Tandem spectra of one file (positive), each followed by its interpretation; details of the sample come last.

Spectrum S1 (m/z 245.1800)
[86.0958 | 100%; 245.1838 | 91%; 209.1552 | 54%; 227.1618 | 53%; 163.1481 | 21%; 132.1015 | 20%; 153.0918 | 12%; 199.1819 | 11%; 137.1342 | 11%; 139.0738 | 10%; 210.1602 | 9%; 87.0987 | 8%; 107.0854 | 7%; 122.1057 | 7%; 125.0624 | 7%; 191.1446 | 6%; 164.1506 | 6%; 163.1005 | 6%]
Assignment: Fragments with one fitting formula: 86.0958 C5H12N+. Eluted at 176 s.

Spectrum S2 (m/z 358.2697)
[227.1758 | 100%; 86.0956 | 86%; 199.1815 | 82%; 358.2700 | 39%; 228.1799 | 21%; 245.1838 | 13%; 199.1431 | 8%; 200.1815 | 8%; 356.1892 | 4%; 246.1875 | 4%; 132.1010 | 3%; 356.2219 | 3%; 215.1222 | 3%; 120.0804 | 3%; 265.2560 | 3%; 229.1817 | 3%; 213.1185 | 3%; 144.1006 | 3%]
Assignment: C18H36N3O4+; most likely C18H35N3O4 as [M+H]+. No structure assigned. Eluted at 176 s.
Ranked candidates for C18H35N3O4 [M+H]+: Leu-leu-leu, CC(C)CC(N)C(=O)NC(CC(C)C)C(=O)NC(CC(C)C)C(=O)O 0.15; Ile-Ile-Ile, CCC(C)C(N)C(=O)NC(C(=O)NC(C(=O)O)C(C)CC)C(C)CC 0.04; something else 0.81
Fragment ions: 358.2700: C18H36N3O4+ precursor; 227.1758: C12H23N2O2+; 199.1815: C11H23N2O+; 199.1431: C10H19N2O2+; 86.0956: C5H12N+

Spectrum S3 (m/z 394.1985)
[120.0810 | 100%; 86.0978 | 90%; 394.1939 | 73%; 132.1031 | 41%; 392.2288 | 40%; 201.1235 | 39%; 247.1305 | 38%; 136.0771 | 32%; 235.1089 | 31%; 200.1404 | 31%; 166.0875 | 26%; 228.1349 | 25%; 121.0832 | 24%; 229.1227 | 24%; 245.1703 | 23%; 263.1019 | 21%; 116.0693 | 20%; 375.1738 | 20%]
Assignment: Fragments with one fitting formula: 120.0810 C8H10N+. Eluted at 176 s.

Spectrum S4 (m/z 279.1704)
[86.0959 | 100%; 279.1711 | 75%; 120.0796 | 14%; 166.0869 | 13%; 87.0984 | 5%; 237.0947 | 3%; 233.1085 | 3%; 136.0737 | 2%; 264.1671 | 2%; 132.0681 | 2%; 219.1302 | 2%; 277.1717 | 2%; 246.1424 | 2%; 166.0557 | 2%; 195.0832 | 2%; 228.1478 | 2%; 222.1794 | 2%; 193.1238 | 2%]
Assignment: C15H23N2O3+; most likely C15H22N2O3 as [M+H]+. No structure assigned. This scan alone may not settle the call. Eluted at 186 s.
Ranked candidates for C15H22N2O3 [M+H]+: H-Leu-Phe-OH, CC(C)CC(N)C(=O)NC(Cc1ccccc1)C(=O)O 0.17; H-Ile-Phe, CCC(C)C(N)C(=O)NC(Cc1ccccc1)C(=O)O 0.08; tolycaine, CCN(CC)CC(=O)Nc1c(C)cccc1C(=O)OC 0.03; something else 0.72
Fragment ions: 279.1711: C15H23N2O3+ precursor; 166.0869: C9H12NO2+; 86.0959: C5H12N+

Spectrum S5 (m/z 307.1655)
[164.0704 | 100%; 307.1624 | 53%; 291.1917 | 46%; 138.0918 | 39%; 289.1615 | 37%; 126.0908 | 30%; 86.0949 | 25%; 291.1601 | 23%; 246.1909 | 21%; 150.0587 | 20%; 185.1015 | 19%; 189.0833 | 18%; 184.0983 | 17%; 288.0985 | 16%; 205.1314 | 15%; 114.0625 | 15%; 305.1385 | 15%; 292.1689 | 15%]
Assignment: Fragments with one fitting formula: 138.0918 C8H12NO+. Eluted at 180 s.

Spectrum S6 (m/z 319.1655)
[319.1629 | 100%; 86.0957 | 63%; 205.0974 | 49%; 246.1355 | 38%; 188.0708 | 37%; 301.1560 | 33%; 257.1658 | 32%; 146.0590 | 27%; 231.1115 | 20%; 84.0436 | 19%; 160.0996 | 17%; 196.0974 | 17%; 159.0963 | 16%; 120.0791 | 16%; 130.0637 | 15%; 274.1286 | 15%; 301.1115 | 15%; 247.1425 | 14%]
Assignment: Mass differences fit H2O to 301.1560. Formula candidates: C17H23N2O4+ (score 0.86, explains 61%). Top candidate: [M+H]+ of C17H22N2O4. If C17H23N2O4+: assigned ions: 301.1560 C17H21N2O3+, 257.1658 C16H21N2O+, 205.0974 C11H13N2O2+, 196.0974 C10H14NO3+, 188.0708 C11H10NO2+, 86.0957 C5H12N+, 84.0436 C4H6NO+. Eluted at 183 s.

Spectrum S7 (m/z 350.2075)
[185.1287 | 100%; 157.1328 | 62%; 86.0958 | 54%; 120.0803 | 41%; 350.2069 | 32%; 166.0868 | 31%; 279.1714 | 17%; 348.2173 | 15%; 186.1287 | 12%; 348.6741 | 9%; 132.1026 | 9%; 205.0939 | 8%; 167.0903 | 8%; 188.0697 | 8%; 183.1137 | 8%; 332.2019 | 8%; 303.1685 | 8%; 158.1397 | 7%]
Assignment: Tentatively Ala-Leu-Phe, CC(C)CC(NC(=O)C(C)N)C(=O)NC(Cc1ccccc1)C(=O)O or a related isomer (C18H27N3O4, [M+H]+). Eluted at 175 s.
Ranked candidates for C18H27N3O4 [M+H]+: Ala-Leu-Phe, CC(C)CC(NC(=O)C(C)N)C(=O)NC(Cc1ccccc1)C(=O)O 0.40; Ala-Ile-Phe, CCC(C)C(NC(=O)C(C)N)C(=O)NC(Cc1ccccc1)C(=O)O 0.04; Ala-Phe-Leu, CC(C)CC(NC(=O)C(Cc1ccccc1)NC(=O)C(C)N)C(=O)O 0.03; something else 0.53
Fragment ions: 350.2069: C18H28N3O4+ precursor; 279.1714: C15H23N2O3+; 188.0697: C11H10NO2+; 186.1287: C13H16N+; 185.1287: C9H17N2O2+; 183.1137: C9H15N2O2+; 166.0868: C9H12NO2+; 157.1328: C8H17N2O+; 132.1026: C6H14NO2+; 120.0803: C8H10N+; 86.0958: C5H12N+

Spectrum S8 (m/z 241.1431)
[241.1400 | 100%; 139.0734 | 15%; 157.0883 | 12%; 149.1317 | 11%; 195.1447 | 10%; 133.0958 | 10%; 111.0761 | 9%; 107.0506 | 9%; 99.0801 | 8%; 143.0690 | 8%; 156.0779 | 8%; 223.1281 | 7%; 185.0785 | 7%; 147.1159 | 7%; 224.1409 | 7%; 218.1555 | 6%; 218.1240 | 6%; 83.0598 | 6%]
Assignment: Fragments with one fitting formula: 149.1317 C11H17+, 83.0598 C4H7N2+. Eluted at 180 s.

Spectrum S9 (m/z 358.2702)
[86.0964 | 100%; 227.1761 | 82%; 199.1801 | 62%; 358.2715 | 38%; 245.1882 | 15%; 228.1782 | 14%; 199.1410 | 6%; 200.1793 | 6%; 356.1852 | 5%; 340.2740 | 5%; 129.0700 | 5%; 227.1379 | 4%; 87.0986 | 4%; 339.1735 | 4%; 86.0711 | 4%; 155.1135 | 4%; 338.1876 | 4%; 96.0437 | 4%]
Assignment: C18H36N3O4+; most likely C18H35N3O4 as [M+H]+. No structure assigned. Eluted at 177 s.
Ranked candidates for C18H35N3O4 [M+H]+: Leu-leu-leu, CC(C)CC(N)C(=O)NC(CC(C)C)C(=O)NC(CC(C)C)C(=O)O 0.15; Ile-Ile-Ile, CCC(C)C(N)C(=O)NC(C(=O)NC(C(=O)O)C(C)CC)C(C)CC 0.04; something else 0.81
Fragment ions: 358.2715: C18H36N3O4+ precursor; 245.1882: C15H23N3+•; 227.1761: C12H23N2O2+; 227.1379: C11H19N2O3+; 199.1801: C11H23N2O+; 129.0700: C10H9+; 86.0964: C5H12N+

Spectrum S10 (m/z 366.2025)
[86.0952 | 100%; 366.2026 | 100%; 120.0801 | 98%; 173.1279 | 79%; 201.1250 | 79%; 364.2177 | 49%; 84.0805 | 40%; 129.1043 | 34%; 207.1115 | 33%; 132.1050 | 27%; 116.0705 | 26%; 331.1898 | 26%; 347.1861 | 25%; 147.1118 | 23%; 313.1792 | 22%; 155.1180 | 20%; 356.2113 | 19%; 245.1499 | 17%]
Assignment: Tentative composition C18H28N3O5+. Eluted at 175 s.

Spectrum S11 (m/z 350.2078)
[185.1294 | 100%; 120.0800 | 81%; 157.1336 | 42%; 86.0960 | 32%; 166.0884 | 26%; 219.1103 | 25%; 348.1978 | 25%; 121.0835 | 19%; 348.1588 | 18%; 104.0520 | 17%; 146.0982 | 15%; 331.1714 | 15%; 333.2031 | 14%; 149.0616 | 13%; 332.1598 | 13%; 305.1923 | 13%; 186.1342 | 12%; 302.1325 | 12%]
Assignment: Fragments with one fitting formula: 120.0800 C8H10N+, 86.0960 C5H12N+. Eluted at 176 s.

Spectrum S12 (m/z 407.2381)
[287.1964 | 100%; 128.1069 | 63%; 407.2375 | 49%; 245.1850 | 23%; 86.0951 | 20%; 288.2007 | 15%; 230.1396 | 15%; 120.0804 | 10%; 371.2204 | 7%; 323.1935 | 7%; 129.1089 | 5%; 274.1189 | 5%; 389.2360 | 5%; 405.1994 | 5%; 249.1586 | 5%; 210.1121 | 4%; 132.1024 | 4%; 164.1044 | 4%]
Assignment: Mass differences fit C6H10O5 to 245.1850. Fragments with one fitting formula: 120.0804 C8H10N+. Formula candidates: C18H35N2O8+ (score 0.22, explains 67%). Eluted at 182 s.

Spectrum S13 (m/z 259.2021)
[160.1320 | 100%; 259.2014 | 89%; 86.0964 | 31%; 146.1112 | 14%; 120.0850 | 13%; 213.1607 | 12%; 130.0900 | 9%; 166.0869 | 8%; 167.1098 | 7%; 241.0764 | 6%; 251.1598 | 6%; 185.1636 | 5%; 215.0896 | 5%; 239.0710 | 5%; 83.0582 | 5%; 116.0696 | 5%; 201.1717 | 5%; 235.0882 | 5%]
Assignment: Ion formula C13H27N2O3+; adduct and structure open. This scan alone may not settle the call. Eluted at 184 s.

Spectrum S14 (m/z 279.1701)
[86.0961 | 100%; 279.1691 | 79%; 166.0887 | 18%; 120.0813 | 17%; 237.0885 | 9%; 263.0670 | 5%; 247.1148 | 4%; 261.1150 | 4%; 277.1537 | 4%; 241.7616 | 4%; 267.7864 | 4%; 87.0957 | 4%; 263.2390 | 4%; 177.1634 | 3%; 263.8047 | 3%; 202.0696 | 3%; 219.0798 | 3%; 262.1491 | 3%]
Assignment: Tentatively H-Ile-Phe, CCC(C)C(N)C(=O)NC(Cc1ccccc1)C(=O)O or a related isomer (C15H22N2O3, [M+H]+). Eluted at 184 s.
Ranked candidates for C15H22N2O3 [M+H]+: H-Ile-Phe, CCC(C)C(N)C(=O)NC(Cc1ccccc1)C(=O)O 0.33; H-Leu-Phe-OH, CC(C)CC(N)C(=O)NC(Cc1ccccc1)C(=O)O 0.22; something else 0.45
Fragment ions: 279.1691: C15H23N2O3+ precursor; 120.0813: C8H10N+; 86.0961: C5H12N+

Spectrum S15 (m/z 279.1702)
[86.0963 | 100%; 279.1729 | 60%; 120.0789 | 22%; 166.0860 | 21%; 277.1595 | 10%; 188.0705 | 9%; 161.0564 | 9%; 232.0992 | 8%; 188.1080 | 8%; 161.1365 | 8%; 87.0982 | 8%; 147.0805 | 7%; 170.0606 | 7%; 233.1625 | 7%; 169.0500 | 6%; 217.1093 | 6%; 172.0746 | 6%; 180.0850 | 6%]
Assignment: Formula candidates: C15H23N2O3+ (score 0.92, explains 46%). Top candidate: [M+H]+ of C15H22N2O3. If C15H23N2O3+: fragment formulas: 188.1080 C12H14NO+, 166.0860 C9H12NO2+, 147.0805 C10H11O+, 86.0963 C5H12N+. Eluted at 183 s.

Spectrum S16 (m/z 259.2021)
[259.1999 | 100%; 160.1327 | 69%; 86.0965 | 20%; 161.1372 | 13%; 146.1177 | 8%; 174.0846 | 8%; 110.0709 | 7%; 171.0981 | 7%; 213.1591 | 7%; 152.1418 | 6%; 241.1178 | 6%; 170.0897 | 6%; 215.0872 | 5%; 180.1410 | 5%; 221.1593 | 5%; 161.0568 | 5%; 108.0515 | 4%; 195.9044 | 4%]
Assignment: Fragments with one fitting formula: 146.1177 C7H16NO2+, 86.0965 C5H12N+. Formula candidates: C13H27N2O3+ (score 0.08, explains 32%). Eluted at 182 s.

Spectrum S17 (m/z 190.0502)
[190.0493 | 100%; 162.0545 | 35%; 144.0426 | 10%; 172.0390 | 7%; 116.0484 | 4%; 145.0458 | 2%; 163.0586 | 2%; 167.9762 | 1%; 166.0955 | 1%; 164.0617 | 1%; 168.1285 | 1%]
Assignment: C10H8NO3+; most likely C10H7NO3 as [M+H]+. No structure assigned. This scan alone may not settle the call. Eluted at 178 s.
Ranked candidates for C10H7NO3 [M+H]+: Kynurenic acid, O=C(O)c1cc(=O)c2ccccc2[nH]1 0.28; 8-hydroxy-2-quinolinecarboxylic acid, O=C(O)c1ccc2cccc(O)c2n1 0.08; something else 0.64
Fragment ions: 190.0493: C10H8NO3+ precursor; 172.0390: C10H6NO2+; 162.0545: C9H8NO2+

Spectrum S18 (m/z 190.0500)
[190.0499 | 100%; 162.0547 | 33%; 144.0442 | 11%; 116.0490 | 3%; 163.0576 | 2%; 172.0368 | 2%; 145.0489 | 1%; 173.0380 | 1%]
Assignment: Likely Kynurenic acid, O=C(O)c1cc(=O)c2ccccc2[nH]1 (C10H7NO3, [M+H]+). Eluted at 182 s.
Ranked candidates for C10H7NO3 [M+H]+: Kynurenic acid, O=C(O)c1cc(=O)c2ccccc2[nH]1 0.79; 8-hydroxy-2-quinolinecarboxylic acid, O=C(O)c1ccc2cccc(O)c2n1 0.05; something else 0.16
Fragment ions: 190.0499: C10H8NO3+ precursor; 162.0547: C9H8NO2+; 144.0442: C9H6NO+; 116.0490: C8H6N+

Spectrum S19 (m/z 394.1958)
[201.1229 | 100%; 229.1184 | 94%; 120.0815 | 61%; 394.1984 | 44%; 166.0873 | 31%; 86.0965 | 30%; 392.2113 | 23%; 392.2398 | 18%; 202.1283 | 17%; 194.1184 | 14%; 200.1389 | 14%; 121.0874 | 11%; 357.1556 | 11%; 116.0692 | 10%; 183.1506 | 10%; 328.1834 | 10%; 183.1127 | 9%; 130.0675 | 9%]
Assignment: C19H28N3O6+; most likely C19H27N3O6 as [M+H]+. No structure assigned. Eluted at 178 s.
Ranked candidates for C19H27N3O6 [M+H]+: Glu-Val-Phe, CC(C)C(NC(=O)C(N)CCC(=O)O)C(=O)NC(Cc1ccccc1)C(=O)O 0.09; Asp-Leu-Phe, CC(C)CC(NC(=O)C(N)CC(=O)O)C(=O)NC(Cc1ccccc1)C(=O)O 0.07; Asp-Ile-Phe, CCC(C)C(NC(=O)C(N)CC(=O)O)C(=O)NC(Cc1ccccc1)C(=O)O 0.06; Leu-Asp-Phe, CC(C)CC(N)C(=O)NC(CC(=O)O)C(=O)NC(Cc1ccccc1)C(=O)O 0.03; something else 0.75
Fragment ions: 394.1984: C19H28N3O6+ precursor; 229.1184: C10H17N2O4+; 201.1229: C9H17N2O3+; 200.1389: C9H18N3O2+; 194.1184: C11H16NO2+; 183.1127: C9H15N2O2+; 166.0873: C9H12NO2+; 120.0815: C8H10N+; 86.0965: C5H12N+

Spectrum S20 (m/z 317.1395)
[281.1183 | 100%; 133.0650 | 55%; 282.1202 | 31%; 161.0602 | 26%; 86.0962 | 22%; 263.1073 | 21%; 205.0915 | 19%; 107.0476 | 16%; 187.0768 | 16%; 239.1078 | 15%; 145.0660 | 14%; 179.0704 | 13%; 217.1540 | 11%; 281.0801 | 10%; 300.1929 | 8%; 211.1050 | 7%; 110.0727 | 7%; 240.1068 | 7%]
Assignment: Mass differences fit 2 H2O to 281.1183, 3 H2O to 263.1073. Fragments with one fitting formula: 86.0962 C5H12N+. Eluted at 187 s.

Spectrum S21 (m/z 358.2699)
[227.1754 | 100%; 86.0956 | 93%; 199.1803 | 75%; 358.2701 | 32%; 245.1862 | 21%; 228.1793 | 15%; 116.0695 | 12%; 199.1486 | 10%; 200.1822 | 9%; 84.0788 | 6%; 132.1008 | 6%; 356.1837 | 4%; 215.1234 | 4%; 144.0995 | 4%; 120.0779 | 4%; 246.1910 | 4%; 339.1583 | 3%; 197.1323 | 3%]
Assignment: C18H36N3O4+; most likely C18H35N3O4 as [M+H]+. No structure assigned. Eluted at 175 s.
Ranked candidates for C18H35N3O4 [M+H]+: Leu-leu-leu, CC(C)CC(N)C(=O)NC(CC(C)C)C(=O)NC(CC(C)C)C(=O)O 0.15; Ile-Ile-Ile, CCC(C)C(N)C(=O)NC(C(=O)NC(C(=O)O)C(C)CC)C(C)CC 0.04; something else 0.81
Fragment ions: 358.2701: C18H36N3O4+ precursor; 245.1862: C12H25N2O3+; 227.1754: C12H23N2O2+; 199.1803: C11H23N2O+; 199.1486: C15H19+; 86.0956: C5H12N+

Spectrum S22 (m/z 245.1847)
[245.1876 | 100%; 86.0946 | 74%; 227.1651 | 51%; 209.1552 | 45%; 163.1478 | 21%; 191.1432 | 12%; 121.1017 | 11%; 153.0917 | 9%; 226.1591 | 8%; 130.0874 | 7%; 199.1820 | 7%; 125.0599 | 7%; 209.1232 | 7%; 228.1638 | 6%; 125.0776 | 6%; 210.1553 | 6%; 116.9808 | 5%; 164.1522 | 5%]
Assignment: Tentative composition C12H25N2O3+. This scan alone may not settle the call. Much of the strong signal is not assigned to this ion. Eluted at 175 s.

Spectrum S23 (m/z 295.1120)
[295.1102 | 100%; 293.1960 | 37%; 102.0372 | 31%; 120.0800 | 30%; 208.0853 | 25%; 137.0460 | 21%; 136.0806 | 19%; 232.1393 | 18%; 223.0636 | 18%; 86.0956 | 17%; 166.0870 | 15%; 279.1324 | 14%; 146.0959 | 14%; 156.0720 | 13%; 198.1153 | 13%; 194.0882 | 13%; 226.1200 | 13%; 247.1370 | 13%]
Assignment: Tentative composition C14H19N2O3S+. This scan alone may not settle the call. Eluted at 184 s.

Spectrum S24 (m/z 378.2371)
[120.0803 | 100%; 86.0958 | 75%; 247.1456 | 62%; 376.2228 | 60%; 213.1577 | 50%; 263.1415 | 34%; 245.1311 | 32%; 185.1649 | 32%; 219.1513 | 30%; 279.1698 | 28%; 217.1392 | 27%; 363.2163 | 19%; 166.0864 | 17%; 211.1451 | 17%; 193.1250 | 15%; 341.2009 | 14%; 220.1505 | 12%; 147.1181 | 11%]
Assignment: Fragments with one fitting formula: 120.0803 C8H10N+, 86.0958 C5H12N+. Eluted at 181 s.

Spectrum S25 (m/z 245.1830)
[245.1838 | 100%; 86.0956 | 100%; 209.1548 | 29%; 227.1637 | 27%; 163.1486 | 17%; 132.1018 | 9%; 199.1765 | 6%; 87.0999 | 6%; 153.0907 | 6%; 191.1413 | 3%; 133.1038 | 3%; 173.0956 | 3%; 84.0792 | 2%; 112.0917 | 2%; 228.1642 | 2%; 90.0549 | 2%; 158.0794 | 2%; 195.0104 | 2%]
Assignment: Unknown. Eluted at 177 s.

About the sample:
Organism: Mus musculus
Acquired on: maXis
Preparation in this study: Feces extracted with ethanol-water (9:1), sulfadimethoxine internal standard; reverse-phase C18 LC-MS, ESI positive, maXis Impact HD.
Antibiotics: none
Treatment: normal chow diet
Health: TGFbrko
Material: feces
Time: 2-3 months
Method: reverse phase C18, ESI positive, maXis Impact HD
Extract: ethanol-water (9:1)
Strain: FVB
Data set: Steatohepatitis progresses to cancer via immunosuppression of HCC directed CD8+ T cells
